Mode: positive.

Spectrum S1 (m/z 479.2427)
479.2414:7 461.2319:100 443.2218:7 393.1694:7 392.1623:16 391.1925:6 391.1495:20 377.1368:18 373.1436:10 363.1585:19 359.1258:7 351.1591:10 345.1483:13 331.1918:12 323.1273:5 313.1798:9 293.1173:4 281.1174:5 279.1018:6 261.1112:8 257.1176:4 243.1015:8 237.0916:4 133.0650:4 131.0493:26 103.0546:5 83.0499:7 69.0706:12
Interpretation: Ion formula probably C29H35O6+. Estimated probability 0.80. RT 281 s.
Peaks: 69.0706: C5H9+; 83.0499: C5H7O+; 103.0546: C8H7+; 131.0493: C9H7O+; 133.0650: C9H9O+; 237.0916: C16H13O2+; 243.1015: C15H15O3+; 261.1112: C15H17O4+; 279.1018: C18H15O3+; 281.1174: C18H17O3+; 313.1798: C20H25O3+; 323.1273: C20H19O4+; 331.1918: C20H27O4+; 345.1483: C23H21O3+; 351.1591: C22H23O4+; 363.1585: C23H23O4+; 391.1925: C25H27O4+ (loss of C4H8O2); 392.1623: C24H24O5+•; 393.1694: C24H25O5+ (loss of C5H10O); 443.2218: C29H31O4+ (loss of 2 H2O); 461.2319: C29H33O5+ (loss of H2O); 479.2414: precursor

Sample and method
Mass spectrometer: LTQ Orbitrap
Preparation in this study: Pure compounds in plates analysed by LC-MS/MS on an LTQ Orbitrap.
Sample: run type: standard; method: LTQ Orbitrap, LC-MS/MS; material: pure plant-derived natural compounds
Title: MSMS-Chooser-[PF076-STDS-01]
Accession: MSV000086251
